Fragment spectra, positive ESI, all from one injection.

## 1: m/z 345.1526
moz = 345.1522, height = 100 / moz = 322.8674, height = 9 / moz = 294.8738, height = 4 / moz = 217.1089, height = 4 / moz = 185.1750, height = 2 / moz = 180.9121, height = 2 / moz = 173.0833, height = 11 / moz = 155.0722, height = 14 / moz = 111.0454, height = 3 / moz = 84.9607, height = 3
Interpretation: Ion formula probably C14H26NaO8+. This ion alone may not settle the call. Estimated probability 0.86. Elutes at 0.8 min.
Peak assignments: m/z 111.0454 C6H7O2+; m/z 155.0722 C8H11O3+; m/z 173.0833 C8H13O4+; m/z 217.1089 C10H17O5+; m/z 345.1522 C14H26NaO8+ precursor

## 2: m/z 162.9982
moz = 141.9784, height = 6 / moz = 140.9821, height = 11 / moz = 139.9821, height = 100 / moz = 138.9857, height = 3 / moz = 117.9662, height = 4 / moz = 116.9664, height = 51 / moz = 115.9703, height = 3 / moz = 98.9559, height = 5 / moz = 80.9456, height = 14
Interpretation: Reads as inorganic or metal-containing ion. Estimated probability 0.80. Elutes at 0.8 min.

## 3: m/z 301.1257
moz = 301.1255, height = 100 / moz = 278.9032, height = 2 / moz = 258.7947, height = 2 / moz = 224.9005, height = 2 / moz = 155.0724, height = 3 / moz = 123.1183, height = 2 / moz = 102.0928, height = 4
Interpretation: C13H18N4NaO3+; most likely C13H18N4O3 as [M+Na]+. No structure assigned. This ion alone may not settle the call. Estimated probability 0.75. Elutes at 1.0 min.
Peak assignments: m/z 102.0928 C5H12NO+; m/z 123.1183 C9H15+; m/z 155.0724 C8H11O3+; m/z 301.1255 C13H18N4NaO3+ precursor

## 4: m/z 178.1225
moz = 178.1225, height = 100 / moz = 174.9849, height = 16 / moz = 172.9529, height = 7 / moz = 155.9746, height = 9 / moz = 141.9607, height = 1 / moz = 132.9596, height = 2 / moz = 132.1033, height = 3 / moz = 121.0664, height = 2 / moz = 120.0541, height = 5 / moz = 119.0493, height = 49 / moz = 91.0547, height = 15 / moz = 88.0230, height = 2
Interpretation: Composition C11H16NO+; not identified further. This scan alone may not settle the call. Estimated probability 0.96. Elutes at 0.9 min.
Peak assignments: m/z 91.0547 C7H7+; m/z 119.0493 C8H7O+; m/z 121.0664 C8H9O+; m/z 178.1225 C11H16NO+ precursor

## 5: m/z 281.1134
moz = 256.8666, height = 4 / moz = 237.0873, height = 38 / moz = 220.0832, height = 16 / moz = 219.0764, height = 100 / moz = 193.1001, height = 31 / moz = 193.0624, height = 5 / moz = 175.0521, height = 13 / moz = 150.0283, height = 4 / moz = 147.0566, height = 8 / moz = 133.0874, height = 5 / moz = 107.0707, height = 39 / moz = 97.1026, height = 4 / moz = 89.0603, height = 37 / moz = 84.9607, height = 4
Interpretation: Ion formula probably C13H17N2O5+. This scan alone may not settle the call. Estimated probability 0.72. Elutes at 0.9 min.
Peak assignments: m/z 89.0603 C4H9O2+; m/z 107.0707 C4H11O3+; m/z 133.0874 C6H13O3+; m/z 147.0566 C8H7N2O+; m/z 175.0521 C9H7N2O2+; m/z 193.0624 C9H9N2O3+; m/z 193.1001 C10H13N2O2+; m/z 219.0764 C11H11N2O3+; m/z 237.0873 C11H13N2O4+
Structure candidates for C13H18N2O6 [M+H-H2O]+, most likely first: Cc1ccc(NC(=O)OCCO)cc1NC(=O)OCCO: 16%; other: 84%

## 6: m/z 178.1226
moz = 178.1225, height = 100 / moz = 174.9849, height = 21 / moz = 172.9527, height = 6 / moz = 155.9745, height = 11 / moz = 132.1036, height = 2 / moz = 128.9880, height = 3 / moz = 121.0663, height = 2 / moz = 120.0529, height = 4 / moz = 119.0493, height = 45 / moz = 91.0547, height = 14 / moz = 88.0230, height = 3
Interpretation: Composition C11H16NO+; not identified further. This scan alone may not settle the call. Estimated probability 0.98. Elutes at 0.9 min.
Peak assignments: m/z 91.0547 C7H7+; m/z 119.0493 C8H7O+; m/z 121.0663 C8H9O+; m/z 178.1225 C11H16NO+ precursor

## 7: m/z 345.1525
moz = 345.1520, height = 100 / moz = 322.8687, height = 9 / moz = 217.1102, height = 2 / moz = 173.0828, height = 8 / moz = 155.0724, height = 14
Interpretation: Ion formula probably C14H26NaO8+. This ion alone may not settle the call. Estimated probability 0.87. Elutes at 0.9 min.
Peak assignments: m/z 155.0724 C8H11O3+; m/z 173.0828 C8H13O4+; m/z 217.1102 C10H17O5+; m/z 345.1520 C14H26NaO8+ precursor

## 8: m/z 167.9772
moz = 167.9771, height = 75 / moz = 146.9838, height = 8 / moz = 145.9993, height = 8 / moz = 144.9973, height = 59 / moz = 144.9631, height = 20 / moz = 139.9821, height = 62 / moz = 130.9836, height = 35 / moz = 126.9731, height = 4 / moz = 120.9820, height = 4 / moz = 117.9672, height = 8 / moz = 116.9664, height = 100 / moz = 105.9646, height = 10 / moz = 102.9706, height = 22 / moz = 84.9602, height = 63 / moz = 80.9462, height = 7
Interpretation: Reads as inorganic or metal-containing ion. Estimated probability 0.80. Elutes at 1.0 min.

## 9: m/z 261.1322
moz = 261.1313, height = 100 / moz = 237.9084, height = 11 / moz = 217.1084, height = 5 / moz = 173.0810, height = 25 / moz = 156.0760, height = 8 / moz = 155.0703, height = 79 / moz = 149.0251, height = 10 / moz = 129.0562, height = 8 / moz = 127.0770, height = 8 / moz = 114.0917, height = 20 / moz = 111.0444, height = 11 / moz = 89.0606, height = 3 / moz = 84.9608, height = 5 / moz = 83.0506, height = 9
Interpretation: Likely magnesium adduct ion: MgC12H19N3O2+. Estimated probability 0.65. Elutes at 0.8 min.

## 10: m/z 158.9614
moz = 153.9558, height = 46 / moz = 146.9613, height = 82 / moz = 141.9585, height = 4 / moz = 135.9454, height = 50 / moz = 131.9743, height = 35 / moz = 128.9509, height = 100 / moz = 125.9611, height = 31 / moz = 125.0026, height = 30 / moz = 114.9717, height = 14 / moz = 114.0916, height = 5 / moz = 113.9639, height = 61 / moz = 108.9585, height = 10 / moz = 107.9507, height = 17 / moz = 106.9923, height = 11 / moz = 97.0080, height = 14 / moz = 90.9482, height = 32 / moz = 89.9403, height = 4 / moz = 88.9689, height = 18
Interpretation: Reads as inorganic or metal-containing ion. Estimated probability 0.80. Elutes at 0.9 min.

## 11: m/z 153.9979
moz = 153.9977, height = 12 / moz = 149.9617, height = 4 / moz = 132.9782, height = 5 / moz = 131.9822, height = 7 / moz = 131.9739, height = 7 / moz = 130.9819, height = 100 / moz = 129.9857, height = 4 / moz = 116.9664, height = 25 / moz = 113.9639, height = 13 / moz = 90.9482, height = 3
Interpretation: Reads as inorganic or metal-containing ion. Estimated probability 0.80. Elutes at 0.8 min.

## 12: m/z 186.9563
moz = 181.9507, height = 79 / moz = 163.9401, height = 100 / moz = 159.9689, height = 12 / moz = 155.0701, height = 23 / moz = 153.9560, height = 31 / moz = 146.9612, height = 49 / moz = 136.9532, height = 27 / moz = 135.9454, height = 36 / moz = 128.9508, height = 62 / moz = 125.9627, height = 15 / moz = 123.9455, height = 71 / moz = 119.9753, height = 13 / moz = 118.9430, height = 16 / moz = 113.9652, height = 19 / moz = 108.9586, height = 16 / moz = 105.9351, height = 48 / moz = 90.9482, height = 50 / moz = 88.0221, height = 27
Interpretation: Reads as inorganic or metal-containing ion. Estimated probability 0.80. Elutes at 1.0 min.

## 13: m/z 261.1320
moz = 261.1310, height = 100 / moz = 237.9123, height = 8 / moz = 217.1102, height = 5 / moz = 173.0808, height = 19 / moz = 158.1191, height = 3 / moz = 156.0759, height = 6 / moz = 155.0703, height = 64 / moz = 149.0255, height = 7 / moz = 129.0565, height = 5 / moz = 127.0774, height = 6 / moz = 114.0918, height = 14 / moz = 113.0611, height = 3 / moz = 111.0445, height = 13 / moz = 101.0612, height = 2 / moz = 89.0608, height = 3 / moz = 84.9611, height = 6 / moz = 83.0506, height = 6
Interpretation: Likely magnesium adduct ion: MgC12H19N3O2+. Estimated probability 0.65. Elutes at 0.9 min.

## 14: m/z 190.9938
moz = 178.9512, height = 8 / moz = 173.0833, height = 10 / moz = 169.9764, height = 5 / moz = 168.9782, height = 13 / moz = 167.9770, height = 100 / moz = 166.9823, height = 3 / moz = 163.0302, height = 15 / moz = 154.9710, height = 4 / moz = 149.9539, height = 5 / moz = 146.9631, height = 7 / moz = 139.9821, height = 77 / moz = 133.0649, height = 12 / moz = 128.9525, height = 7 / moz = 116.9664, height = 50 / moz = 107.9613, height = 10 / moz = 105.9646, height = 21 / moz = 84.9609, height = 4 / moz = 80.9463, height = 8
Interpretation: Reads as inorganic or metal-containing ion. Estimated probability 0.80. Elutes at 0.8 min.

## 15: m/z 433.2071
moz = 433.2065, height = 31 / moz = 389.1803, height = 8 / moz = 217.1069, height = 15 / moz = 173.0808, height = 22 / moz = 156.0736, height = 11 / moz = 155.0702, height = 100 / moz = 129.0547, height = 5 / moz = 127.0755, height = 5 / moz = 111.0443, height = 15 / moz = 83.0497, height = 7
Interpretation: Tentatively 1,4,7,14,17,20-hexaoxacyclohexacosane-8,13,21,26-tetrone, O=C1CCCCC(=O)OCCOCCOC(=O)CCCCC(=O)OCCOCCO1 (C20H32O10, [M+H]+). Estimated probability 0.67. Elutes at 0.9 min.
Peak assignments: m/z 83.0497 C5H7O+; m/z 111.0443 C6H7O2+; m/z 127.0755 C7H11O2+; m/z 129.0547 C6H9O3+; m/z 155.0702 C8H11O3+; m/z 173.0808 C8H13O4+; m/z 217.1069 C10H17O5+; m/z 389.1803 C18H29O9+; m/z 433.2065 C20H33O10+ precursor
Structure candidates for C20H32O10 [M+H]+, most likely first: 1,4,7,14,17,20-hexaoxacyclohexacosane-8,13,21,26-tetrone, O=C1CCCCC(=O)OCCOCCOC(=O)CCCCC(=O)OCCOCCO1: 67%; other: 33%

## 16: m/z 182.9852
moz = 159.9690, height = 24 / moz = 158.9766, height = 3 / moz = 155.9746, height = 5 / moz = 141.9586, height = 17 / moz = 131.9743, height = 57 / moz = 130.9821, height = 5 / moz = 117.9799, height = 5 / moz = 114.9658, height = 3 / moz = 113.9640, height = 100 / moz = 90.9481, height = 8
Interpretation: Reads as inorganic or metal-containing ion. Estimated probability 0.80. Elutes at 0.9 min.

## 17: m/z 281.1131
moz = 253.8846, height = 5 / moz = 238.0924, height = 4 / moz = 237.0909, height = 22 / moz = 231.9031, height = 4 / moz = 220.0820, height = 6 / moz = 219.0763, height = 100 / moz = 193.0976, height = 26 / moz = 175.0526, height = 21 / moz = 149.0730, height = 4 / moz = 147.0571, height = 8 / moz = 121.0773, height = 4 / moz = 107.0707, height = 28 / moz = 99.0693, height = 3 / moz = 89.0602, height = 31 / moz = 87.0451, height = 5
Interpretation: Ion formula probably C13H17N2O5+. This scan alone may not settle the call. Estimated probability 0.72. Elutes at 0.8 min.
Peak assignments: m/z 87.0451 C4H7O2+; m/z 89.0602 C4H9O2+; m/z 107.0707 C4H11O3+; m/z 147.0571 C8H7N2O+; m/z 149.0730 C8H9N2O+; m/z 175.0526 C9H7N2O2+; m/z 193.0976 C10H13N2O2+; m/z 219.0763 C11H11N2O3+
Structure candidates for C13H18N2O6 [M+H-H2O]+, most likely first: Cc1ccc(NC(=O)OCCO)cc1NC(=O)OCCO: 16%; other: 84%

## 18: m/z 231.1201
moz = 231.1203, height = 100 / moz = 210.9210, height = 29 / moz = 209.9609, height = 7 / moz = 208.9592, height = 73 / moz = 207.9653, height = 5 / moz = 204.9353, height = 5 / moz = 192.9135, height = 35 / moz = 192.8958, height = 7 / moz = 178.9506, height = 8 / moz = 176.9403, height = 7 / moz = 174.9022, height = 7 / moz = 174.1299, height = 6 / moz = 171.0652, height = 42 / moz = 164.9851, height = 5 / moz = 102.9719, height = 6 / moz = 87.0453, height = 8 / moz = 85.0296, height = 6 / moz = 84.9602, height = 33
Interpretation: Ion formula probably C9H20NaO5+. This scan alone may not settle the call. Much of the strong signal is not assigned to this ion. Elutes at 0.9 min.

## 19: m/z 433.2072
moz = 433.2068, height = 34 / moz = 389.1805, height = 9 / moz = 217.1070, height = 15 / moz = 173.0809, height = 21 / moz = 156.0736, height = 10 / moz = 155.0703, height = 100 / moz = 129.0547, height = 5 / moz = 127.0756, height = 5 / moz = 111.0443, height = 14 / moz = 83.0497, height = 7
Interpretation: Tentatively 1,4,7,14,17,20-hexaoxacyclohexacosane-8,13,21,26-tetrone, O=C1CCCCC(=O)OCCOCCOC(=O)CCCCC(=O)OCCOCCO1 (C20H32O10, [M+H]+). Estimated probability 0.67. Elutes at 0.9 min.
Peak assignments: m/z 83.0497 C5H7O+; m/z 111.0443 C6H7O2+; m/z 127.0756 C7H11O2+; m/z 129.0547 C6H9O3+; m/z 155.0703 C8H11O3+; m/z 173.0809 C8H13O4+; m/z 217.1070 C10H17O5+; m/z 389.1805 C18H29O9+; m/z 433.2068 C20H33O10+ precursor
Structure candidates for C20H32O10 [M+H]+, most likely first: 1,4,7,14,17,20-hexaoxacyclohexacosane-8,13,21,26-tetrone, O=C1CCCCC(=O)OCCOCCOC(=O)CCCCC(=O)OCCOCCO1: 67%; other: 33%

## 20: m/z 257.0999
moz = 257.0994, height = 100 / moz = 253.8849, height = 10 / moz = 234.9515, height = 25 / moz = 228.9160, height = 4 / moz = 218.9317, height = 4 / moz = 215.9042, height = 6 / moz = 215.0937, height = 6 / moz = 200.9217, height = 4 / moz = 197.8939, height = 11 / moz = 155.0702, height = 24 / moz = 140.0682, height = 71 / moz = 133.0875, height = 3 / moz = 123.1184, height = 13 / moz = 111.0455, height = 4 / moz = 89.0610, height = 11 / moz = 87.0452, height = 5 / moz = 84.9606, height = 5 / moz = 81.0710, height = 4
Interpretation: Composition C10H18NaO6+; not identified further. This ion alone may not settle the call. Elutes at 1.0 min.

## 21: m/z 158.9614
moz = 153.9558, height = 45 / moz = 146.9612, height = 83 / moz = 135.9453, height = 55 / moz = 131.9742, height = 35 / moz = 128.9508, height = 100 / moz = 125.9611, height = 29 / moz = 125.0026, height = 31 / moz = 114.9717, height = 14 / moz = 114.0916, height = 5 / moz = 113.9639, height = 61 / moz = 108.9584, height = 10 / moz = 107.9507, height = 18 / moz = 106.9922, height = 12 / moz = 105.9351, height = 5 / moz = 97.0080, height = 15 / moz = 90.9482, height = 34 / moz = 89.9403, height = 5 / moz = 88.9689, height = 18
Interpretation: Reads as inorganic or metal-containing ion. Estimated probability 0.80. Elutes at 1.0 min.

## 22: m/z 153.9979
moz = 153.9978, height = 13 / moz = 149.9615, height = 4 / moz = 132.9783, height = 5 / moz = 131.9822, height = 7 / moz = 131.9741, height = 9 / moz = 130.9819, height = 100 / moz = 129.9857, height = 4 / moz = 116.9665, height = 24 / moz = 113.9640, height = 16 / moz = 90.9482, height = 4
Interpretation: Reads as inorganic or metal-containing ion. Estimated probability 0.80. Elutes at 0.9 min.

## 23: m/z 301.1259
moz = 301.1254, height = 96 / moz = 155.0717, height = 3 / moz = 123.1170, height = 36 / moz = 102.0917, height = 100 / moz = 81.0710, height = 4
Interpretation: Ion formula probably C13H18N4NaO3+. This ion alone may not settle the call. Estimated probability 0.77. Elutes at 0.9 min.
Peak assignments: m/z 102.0917 C5H12NO+; m/z 123.1170 C9H15+; m/z 301.1254 C13H18N4NaO3+ precursor

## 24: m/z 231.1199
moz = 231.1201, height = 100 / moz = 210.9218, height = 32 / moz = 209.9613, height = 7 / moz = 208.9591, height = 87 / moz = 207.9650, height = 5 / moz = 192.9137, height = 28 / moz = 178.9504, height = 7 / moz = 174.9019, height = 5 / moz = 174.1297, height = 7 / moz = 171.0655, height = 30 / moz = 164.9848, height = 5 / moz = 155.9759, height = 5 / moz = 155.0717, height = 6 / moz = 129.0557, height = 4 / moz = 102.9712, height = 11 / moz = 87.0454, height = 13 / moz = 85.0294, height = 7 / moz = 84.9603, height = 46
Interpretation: Composition C9H20NaO5+; not identified further. This ion alone may not settle the call. Much of the strong signal is not assigned to this ion. Elutes at 0.8 min.

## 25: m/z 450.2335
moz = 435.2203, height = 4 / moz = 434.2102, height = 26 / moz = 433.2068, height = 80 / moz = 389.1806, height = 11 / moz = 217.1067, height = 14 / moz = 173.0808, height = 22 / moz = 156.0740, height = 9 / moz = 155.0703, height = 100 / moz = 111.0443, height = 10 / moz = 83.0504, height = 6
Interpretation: Likely 1,4,7,14,17,20-hexaoxacyclohexacosane-8,13,21,26-tetrone, O=C1CCCCC(=O)OCCOCCOC(=O)CCCCC(=O)OCCOCCO1 (C20H32O10, [M+NH4]+). Class: Carboxylic acids and derivatives. Estimated probability 0.74. Elutes at 1.0 min.
Peak assignments: m/z 83.0504 C5H7O+; m/z 111.0443 C6H7O2+; m/z 155.0703 C8H11O3+; m/z 173.0808 C8H13O4+; m/z 217.1067 C10H17O5+; m/z 389.1806 C18H29O9+; m/z 433.2068 C20H33O10+
Structure candidates for C20H32O10 [M+NH4]+, most likely first: 1,4,7,14,17,20-hexaoxacyclohexacosane-8,13,21,26-tetrone, O=C1CCCCC(=O)OCCOCCOC(=O)CCCCC(=O)OCCOCCO1: 74%; other: 26%

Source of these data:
Sample origin: Homo sapiens
MS platform: Q Exactive
Study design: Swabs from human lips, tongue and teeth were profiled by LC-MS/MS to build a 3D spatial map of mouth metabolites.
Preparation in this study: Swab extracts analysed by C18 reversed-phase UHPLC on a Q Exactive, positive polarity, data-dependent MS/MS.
Material: mouth swab
Method: C18 RP-UHPLC, Q Exactive, positive mode
Study: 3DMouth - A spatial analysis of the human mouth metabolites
